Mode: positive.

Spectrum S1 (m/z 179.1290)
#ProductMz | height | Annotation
95.061 | 32 | C5H7N2+ (loss of C4H8N2)
96.056 | 10 | C4H6N3+ (loss of C5H9N)
97.076 | 20 | C5H9N2+ (loss of C4H6N2)
109.076 | 8 | C6H9N2+ (loss of C3H6N2)
110.072 | 22 | C5H8N3+ (loss of C4H7N)
111.092 | 10 | C6H11N2+ (loss of C3H4N2)
112.087 | 16 | C5H10N3+ (loss of C4H5N)
116.972 | 10 | 
120.056 | 9 | C6H6N3+ (loss of C3H9N)
121.076 | 8 | C7H9N2+ (loss of C2H6N2)
122.071 | 13 | C6H8N3+ (loss of C3H7N)
136.087 | 27 | C7H10N3+ (loss of C2H5N)
137.082 | 100 | C6H9N4+ (loss of C3H6)
137.106 | 10 | C8H13N2+ (loss of CH2N2)
138.102 | 30 | C7H12N3+ (loss of C2H3N)
139.098 | 17 | C6H11N4+ (loss of C3H4)
162.102 | 13 | C9H12N3+ (loss of NH3)
179.128 | 35 | C9H15N4+ precursor
Composition C9H15N4+; not identified further. This scan alone may not settle the call. Estimated probability 0.98. Observed at 10.5 min.

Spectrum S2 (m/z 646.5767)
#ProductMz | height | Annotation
90.978 | 3 | 
200.240 | 100 | C13H30N+
201.244 | 17 | 
270.318 | 6 | C18H40N+
347.181 | 5 | 
384.328 | 3 | 
441.295 | 4 | 
Tentative composition C41H76NO4+. This scan alone may not settle the call. Estimated probability 0.70. Observed at 10.5 min.

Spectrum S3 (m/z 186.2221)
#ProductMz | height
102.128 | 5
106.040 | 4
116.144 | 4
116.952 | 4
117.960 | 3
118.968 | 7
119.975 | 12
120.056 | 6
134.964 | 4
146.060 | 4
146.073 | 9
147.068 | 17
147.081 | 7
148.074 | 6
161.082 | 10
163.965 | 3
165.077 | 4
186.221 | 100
Tentative composition C12H28N+. Possibly formed in the source. Observed at 10.5 min.

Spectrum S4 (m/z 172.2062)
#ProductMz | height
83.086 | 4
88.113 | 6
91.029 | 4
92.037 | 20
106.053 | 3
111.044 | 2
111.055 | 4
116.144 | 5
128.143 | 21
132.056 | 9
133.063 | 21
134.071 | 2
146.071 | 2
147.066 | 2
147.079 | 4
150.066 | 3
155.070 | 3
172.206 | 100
Tentative composition C11H26N+. The call may need more than this one scan. Observed at 10.5 min.

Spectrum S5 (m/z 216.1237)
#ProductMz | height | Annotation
95.061 | 18 | C5H7N2+
110.071 | 27 | C5H8N3+
111.044 | 43 | 
122.071 | 23 | C6H8N3+ (loss of C5H6N2)
134.071 | 62 | C7H8N3+ (loss of C4H6N2)
135.068 | 27 | C6H7N4+ (loss of C5H7N)
136.088 | 21 | C7H10N3+ (loss of C4H4N2)
148.089 | 21 | C8H10N3+ (loss of C3H4N2)
149.082 | 29 | C7H9N4+ (loss of C4H5N)
155.070 | 80 | 
158.073 | 18 | C9H8N3+ (loss of C2H6N2)
172.133 | 29 | 
173.081 | 70 | 
175.098 | 100 | C9H11N4+ (loss of C2H3N)
176.095 | 48 | C8H10N5+ (loss of C3H4)
176.107 | 23 | 
177.103 | 23 | 
216.124 | 78 | C11H14N5+ precursor
Tentative composition C11H14N5+. This ion alone may not settle the call. Estimated probability 0.82. Observed at 10.4 min.

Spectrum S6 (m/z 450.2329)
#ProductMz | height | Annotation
83.050 | 4 | C5H7O+
83.087 | 2 | 
111.044 | 11 | C6H7O2+
127.077 | 4 | 
129.056 | 2 | 
155.070 | 100 | C8H11O3+
156.076 | 9 | 
173.081 | 19 | C8H13O4+
174.086 | 2 | 
217.107 | 15 | C10H17O5+
218.113 | 2 | 
261.138 | 2 | 
345.158 | 2 | 
389.181 | 10 | C18H29O9+ (loss of C2H7NO)
390.189 | 2 | 
433.150 | 3 | 
433.206 | 79 | C20H33O10+ (loss of NH3)
434.210 | 25 | 
[M+NH4]+ of C20H32O10, probably 1,4,7,14,17,20-hexaoxacyclohexacosane-8,13,21,26-tetrone, O=C1CCCCC(=O)OCCOCCOC(=O)CCCCC(=O)OCCOCCO1. Likely class: Carboxylic acids and derivatives. Estimated probability 0.74. Observed at 10.5 min.
Candidates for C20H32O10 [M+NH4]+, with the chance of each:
- 1,4,7,14,17,20-hexaoxacyclohexacosane-8,13,21,26-tetrone, O=C1CCCCC(=O)OCCOCCOC(=O)CCCCC(=O)OCCOCCO1 (74%)
- not listed (26%)

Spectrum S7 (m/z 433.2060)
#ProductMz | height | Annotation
83.050 | 7 | C5H7O+
98.985 | 2 | 
101.060 | 2 | 
111.044 | 14 | C6H7O2+
113.060 | 3 | 
127.075 | 5 | C7H11O2+
129.055 | 5 | C6H9O3+
155.070 | 100 | C8H11O3+
156.073 | 11 | 
173.081 | 22 | C8H13O4+
174.084 | 2 | 
199.096 | 2 | 
217.107 | 15 | C10H17O5+
218.110 | 2 | 
261.133 | 2 | 
389.180 | 7 | C18H29O9+ (loss of C2H4O)
390.185 | 2 | 
433.206 | 30 | C20H33O10+ precursor
Tentatively 1,4,7,14,17,20-hexaoxacyclohexacosane-8,13,21,26-tetrone, O=C1CCCCC(=O)OCCOCCOC(=O)CCCCC(=O)OCCOCCO1 (C20H32O10, [M+H]+). Estimated probability 0.67. Observed at 10.5 min.
Candidates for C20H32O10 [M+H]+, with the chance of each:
- 1,4,7,14,17,20-hexaoxacyclohexacosane-8,13,21,26-tetrone, O=C1CCCCC(=O)OCCOCCOC(=O)CCCCC(=O)OCCOCCO1 (67%)
- not listed (33%)

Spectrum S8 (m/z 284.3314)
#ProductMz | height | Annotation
99.081 | 4 | 
102.129 | 2 | C6H16N+
110.073 | 1 | 
116.972 | 2 | 
122.073 | 1 | 
134.073 | 1 | 
136.088 | 1 | 
149.083 | 1 | 
163.100 | 1 | 
172.208 | 2 | C11H26N+
177.115 | 1 | 
186.221 | 26 | C12H28N+ (loss of C7H14)
187.225 | 4 | 
198.224 | 1 | 
233.904 | 4 | 
238.878 | 2 | 
261.895 | 4 | 
284.331 | 100 | C19H42N+ precursor
Tentative composition C19H42N+. This scan alone may not settle the call. Estimated probability 0.81. Observed at 10.5 min.

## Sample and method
Species: Homo sapiens
Acquired on: Q Exactive
Preparation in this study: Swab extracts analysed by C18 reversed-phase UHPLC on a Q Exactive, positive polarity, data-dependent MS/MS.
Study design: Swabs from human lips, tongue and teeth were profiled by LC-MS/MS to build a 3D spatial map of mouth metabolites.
Method: C18 RP-UHPLC, Q Exactive, positive mode
Material: mouth swab
Project: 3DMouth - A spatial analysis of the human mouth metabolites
